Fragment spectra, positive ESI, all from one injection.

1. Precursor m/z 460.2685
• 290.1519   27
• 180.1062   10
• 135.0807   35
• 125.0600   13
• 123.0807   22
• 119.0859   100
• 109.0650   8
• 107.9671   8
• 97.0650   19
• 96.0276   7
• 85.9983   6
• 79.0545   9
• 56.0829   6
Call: Small ions: 135.0807 C9H11O+, 125.0600 C7H9O2+, 119.0859 C9H11+, 109.0650 C7H9O+, 97.0650 C6H9O+, 79.0545 C6H7+. No formula scored well. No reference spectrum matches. Retention time: 6.4 min.

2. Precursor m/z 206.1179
• 206.1180   100 C12H16NO2+ precursor
• 149.1318   5
• 135.1174   3 C10H15+ loss of C2HNO2
• 133.1022   3 C10H13+ loss of C2H3NO2
• 122.0967   11 C8H12N+ loss of C4H4O2
• 110.0686   4
• 105.0701   11 C8H9+
• 93.0703   3 C7H9+
• 73.0291   3 C3H5O2+
Call: Tentative composition C12H16NO2+. Confidence 0.83. Retention time: 4.1 min.
Possible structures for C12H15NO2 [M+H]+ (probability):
- 3-oxo-N-(2-phenylethyl)butanamide, CC(=O)CC(=O)NCCc1ccccc1, p=29%
- other, p=71%

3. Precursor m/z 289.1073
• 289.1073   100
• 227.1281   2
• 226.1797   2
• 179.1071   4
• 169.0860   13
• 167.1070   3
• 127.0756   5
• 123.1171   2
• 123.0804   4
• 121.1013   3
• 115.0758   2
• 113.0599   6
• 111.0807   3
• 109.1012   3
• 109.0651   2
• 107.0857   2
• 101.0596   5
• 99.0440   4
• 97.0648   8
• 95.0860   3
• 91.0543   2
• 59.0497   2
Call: Formula candidates: C16H17O5+ (score 0.89, explains 96%). If right, neutral C16H16O5, [M+H]+. Under C16H17O5+: main product ions: 169.0860 C9H13O3+, 127.0756 C7H11O2+, 121.1013 C9H13+, 115.0758 C6H11O2+, 113.0599 C6H9O2+, 111.0807 C7H11O+, 109.1012 C8H13+, 109.0651 C7H9O+, 107.0857 C8H11+, 101.0596 C5H9O2+, 99.0440 C5H7O2+, 97.0648 C6H9O+, 95.0860 C7H11+, 91.0543 C7H7+, 59.0497 C3H7O+. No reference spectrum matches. Retention time: 4.4 min.

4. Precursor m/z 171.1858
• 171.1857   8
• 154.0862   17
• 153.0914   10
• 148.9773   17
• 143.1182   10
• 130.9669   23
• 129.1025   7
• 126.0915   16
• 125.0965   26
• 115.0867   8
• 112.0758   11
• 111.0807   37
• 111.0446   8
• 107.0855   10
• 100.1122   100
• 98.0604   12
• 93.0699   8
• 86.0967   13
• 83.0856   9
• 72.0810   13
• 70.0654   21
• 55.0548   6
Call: C10H23N2+; most likely C10H22N2 as [M+H]+. No structure assigned. Some main peaks are unassigned, so the spectrum may be mixed. Retention time: 0.6 min.

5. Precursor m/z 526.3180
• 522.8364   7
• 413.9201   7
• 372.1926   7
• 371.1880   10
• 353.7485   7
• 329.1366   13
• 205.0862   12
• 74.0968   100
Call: Small ions: 74.0968 C4H12N+. Formula candidates: C31H44NO6+ (score 0.32, explains 63%). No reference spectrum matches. Retention time: 5.6 min.

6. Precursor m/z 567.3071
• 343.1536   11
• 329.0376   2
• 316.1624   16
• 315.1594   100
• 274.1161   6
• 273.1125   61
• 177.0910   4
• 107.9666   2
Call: Formula candidates: C32H43N2O7+ (score 0.35, explains 81%). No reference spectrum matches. Retention time: 6.2 min.

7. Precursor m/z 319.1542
• 319.1537   54 C18H23O5+ precursor
• 289.1434   12 C17H21O4+ loss of CH2O
• 277.1050   14
• 276.0989   27 C15H16O5+•
• 261.1488   100 C16H21O3+ loss of C2H2O2
• 260.1377   13
• 259.1333   29 C16H19O3+ loss of C2H4O2
• 246.0848   10
• 245.0800   35 C14H13O4+ loss of C4H10O
• 244.0730   57 C14H12O4+•
• 234.1128   20
• 233.1543   23 C15H21O2+ loss of C3H2O3
• 231.1385   12 C15H19O2+ loss of C3H4O3
• 219.1020   31 C13H15O3+
• 217.0865   14 C13H13O3+
• 205.0863   81 C12H13O3+
• 203.0707   12 C12H11O3+
• 193.0855   17 C11H13O3+
• 175.0754   14 C11H11O2+
• 123.0808   10
• 113.0599   16 C6H9O2+
• 97.0649   16 C6H9O+
Call: Ion formula C18H23O5+; adduct and structure open. This scan alone may not settle the call. Confidence 0.97. Retention time: 5.4 min.

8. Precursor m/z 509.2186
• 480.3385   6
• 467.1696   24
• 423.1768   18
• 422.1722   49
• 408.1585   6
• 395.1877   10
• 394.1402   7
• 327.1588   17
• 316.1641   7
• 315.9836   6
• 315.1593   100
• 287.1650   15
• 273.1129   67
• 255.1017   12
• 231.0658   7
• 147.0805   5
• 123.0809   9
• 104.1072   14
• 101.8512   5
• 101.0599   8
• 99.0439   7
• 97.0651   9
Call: Small ions: 104.1072 C5H14NO+, 97.0651 C6H9O+. No formula scored well. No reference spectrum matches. Retention time: 6.4 min.

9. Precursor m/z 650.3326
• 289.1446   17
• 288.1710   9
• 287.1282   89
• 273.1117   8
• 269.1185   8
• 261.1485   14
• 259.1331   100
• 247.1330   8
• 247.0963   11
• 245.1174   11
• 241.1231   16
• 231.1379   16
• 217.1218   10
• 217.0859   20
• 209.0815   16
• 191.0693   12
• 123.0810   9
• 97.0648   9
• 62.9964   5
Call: Formula candidates: C37H48NO9+ (score 0.36, explains 92%). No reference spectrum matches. Retention time: 6.9 min.

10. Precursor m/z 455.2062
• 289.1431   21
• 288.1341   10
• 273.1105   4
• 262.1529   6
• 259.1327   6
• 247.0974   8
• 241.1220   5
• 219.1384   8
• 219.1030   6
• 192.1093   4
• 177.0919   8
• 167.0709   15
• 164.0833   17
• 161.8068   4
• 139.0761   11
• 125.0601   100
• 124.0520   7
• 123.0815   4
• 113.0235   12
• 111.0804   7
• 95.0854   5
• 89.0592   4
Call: Small ions: 125.0601 C7H9O2+, 113.0235 C5H5O3+, 95.0854 C7H11+. No formula scored well. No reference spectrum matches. Retention time: 6.5 min.

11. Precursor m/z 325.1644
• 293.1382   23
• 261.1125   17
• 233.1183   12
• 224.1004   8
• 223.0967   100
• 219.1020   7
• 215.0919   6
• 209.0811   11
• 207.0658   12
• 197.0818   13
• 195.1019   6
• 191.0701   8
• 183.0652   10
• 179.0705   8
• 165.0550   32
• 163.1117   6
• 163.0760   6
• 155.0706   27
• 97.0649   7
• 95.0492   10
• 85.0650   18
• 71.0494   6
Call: Losses from the precursor: CH4O to 293.1382. Formula candidates: C17H25O6+ (score 0.79, explains 96%). If right, neutral C17H24O6, [M+H]+. Under C17H25O6+: fragments: 293.1382 C16H21O5+, 261.1125 C15H17O4+, 233.1183 C14H17O3+, 223.0967 C12H15O4+, 219.1020 C13H15O3+, 215.0919 C10H15O5+, 209.0811 C11H13O4+, 207.0658 C11H11O4+, 197.0818 C10H13O4+, 195.1019 C11H15O3+, 191.0701 C11H11O3+, 183.0652 C9H11O4+, 179.0705 C10H11O3+, 165.0550 C9H9O3+, 163.1117 C11H15O+, 163.0760 C10H11O2+, 155.0706 C8H11O3+, 97.0649 C6H9O+, 95.0492 C6H7O+, 85.0650 C5H9O+, 71.0494 C4H7O+. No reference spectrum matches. Retention time: 5.4 min.

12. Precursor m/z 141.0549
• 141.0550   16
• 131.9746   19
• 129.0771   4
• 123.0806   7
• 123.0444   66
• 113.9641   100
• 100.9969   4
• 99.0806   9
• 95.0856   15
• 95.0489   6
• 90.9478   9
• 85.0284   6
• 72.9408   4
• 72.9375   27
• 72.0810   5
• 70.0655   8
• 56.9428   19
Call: Ion formula C7H9O3+; adduct and structure open. May be an in-source fragment. Some main peaks are unassigned, so the spectrum may be mixed. Retention time: 4.6 min.

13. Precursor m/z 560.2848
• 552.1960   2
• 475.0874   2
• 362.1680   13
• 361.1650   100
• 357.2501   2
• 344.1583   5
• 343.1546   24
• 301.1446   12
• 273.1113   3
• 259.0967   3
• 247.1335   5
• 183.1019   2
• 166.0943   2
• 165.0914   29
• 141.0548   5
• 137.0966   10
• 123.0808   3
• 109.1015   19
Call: Small ions: 137.0966 C9H13O+, 109.1015 C8H13+. No formula scored well. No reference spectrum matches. Retention time: 5.6 min.

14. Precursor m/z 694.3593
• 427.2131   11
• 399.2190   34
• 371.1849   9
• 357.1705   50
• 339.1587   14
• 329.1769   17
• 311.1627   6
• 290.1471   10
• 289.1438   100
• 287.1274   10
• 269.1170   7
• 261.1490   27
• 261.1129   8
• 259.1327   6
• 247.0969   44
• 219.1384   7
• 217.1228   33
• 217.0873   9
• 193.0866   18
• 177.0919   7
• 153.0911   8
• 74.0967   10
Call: Small ions: 74.0967 C4H12N+. Formula candidates: C39H52NO10+ (score 0.43, explains 96%). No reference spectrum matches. Retention time: 6.4 min.

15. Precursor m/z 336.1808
• 305.1394   7 C17H21O5+ loss of CH5N
• 278.1476   11
• 277.1438   100 C16H21O4+ loss of C2H5NO
• 259.1334   5 C16H19O3+ loss of C2H7NO2
• 207.1018   20 C12H15O3+
• 169.0860   3
• 127.0756   2
• 125.0597   4 C7H9O2+
• 123.0806   13
• 115.0758   13 C6H11O2+
• 113.0598   4 C6H9O2+
• 111.0807   3
• 111.0442   3
• 109.0650   6 C7H9O+
• 101.0598   12 C5H9O2+
• 99.0445   2
• 97.0703   2
• 97.0650   14 C6H9O+
• 95.0856   4 C7H11+
• 71.0494   6 C4H7O+
• 59.0497   3
• 55.0548   2
Call: Tentative composition C18H26NO5+. Confidence 0.81. Retention time: 4.7 min.

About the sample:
Species: Homo sapiens
MS platform: Q Exactive
Sample metadata: treatment: peroxymonosulfate bleaching; method: C18 LC-MS/MS positive mode DDA, Q Exactive; material: tooth crown (enamel and dentin)
Project: phase 3 300 human teeth samples
MassIVE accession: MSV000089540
